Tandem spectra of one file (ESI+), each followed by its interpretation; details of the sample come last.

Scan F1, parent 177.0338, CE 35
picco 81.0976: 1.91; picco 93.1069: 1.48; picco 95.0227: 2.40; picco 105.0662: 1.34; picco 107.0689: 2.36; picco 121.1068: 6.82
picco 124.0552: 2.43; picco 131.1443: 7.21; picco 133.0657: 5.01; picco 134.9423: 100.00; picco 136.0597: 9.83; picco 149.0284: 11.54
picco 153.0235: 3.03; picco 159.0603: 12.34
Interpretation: Reads as inorganic or metal-containing ion. This scan alone may not settle the call. Confidence 0.78. RT = 3.3 min

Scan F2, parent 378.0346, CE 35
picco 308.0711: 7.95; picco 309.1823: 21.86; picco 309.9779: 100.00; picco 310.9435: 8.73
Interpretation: Reads as inorganic or metal-containing ion. Confidence 0.80. RT = 3.4 min

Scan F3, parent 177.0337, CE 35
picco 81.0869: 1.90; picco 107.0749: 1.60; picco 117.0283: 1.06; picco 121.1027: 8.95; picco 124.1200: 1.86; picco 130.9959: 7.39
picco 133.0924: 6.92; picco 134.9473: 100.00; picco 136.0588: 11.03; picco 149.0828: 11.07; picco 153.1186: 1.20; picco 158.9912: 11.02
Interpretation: Reads as inorganic or metal-containing ion. This scan alone may not settle the call. Confidence 0.78. RT = 3.4 min

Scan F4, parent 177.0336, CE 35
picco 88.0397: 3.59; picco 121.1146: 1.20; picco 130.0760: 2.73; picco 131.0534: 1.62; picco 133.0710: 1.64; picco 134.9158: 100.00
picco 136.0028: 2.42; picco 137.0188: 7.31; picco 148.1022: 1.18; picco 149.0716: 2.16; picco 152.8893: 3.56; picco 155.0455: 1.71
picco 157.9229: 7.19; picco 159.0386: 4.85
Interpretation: Reads as inorganic or metal-containing ion. This scan alone may not settle the call. Confidence 0.78. RT = 3.4 min

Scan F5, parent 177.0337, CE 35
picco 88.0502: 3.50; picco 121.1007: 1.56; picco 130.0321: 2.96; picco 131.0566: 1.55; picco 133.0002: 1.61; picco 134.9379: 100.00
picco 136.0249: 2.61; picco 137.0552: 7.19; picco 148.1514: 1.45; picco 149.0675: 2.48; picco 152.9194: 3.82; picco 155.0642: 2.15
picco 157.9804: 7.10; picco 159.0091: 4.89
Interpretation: Reads as inorganic or metal-containing ion. Confidence 0.80. RT = 3.4 min

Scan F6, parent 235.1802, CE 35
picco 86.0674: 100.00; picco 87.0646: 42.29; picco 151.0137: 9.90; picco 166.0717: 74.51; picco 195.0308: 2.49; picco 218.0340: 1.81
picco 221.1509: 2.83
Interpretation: Best ion formula, uncertain: C14H23N2O+. Much of the strong signal is not assigned to this ion. RT = 3.4 min

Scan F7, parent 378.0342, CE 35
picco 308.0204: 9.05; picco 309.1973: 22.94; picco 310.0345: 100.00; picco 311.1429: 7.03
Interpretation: Reads as inorganic or metal-containing ion. This scan alone may not settle the call. Confidence 0.78. RT = 3.5 min

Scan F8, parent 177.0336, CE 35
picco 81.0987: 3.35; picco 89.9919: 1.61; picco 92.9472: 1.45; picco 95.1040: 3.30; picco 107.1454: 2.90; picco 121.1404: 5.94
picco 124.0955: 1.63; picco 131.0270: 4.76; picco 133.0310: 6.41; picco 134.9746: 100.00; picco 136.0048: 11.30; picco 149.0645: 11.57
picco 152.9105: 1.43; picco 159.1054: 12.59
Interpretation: Reads as inorganic or metal-containing ion. This scan alone may not settle the call. Confidence 0.78. RT = 3.5 min

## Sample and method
Listed for the study as a whole: Jatropha curcas, blank sample
Mass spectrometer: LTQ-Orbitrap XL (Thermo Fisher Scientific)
Run details: tissue: fruit; organism: Jatropha curcas; dev stage: stage 1 (female flower-buds)
Data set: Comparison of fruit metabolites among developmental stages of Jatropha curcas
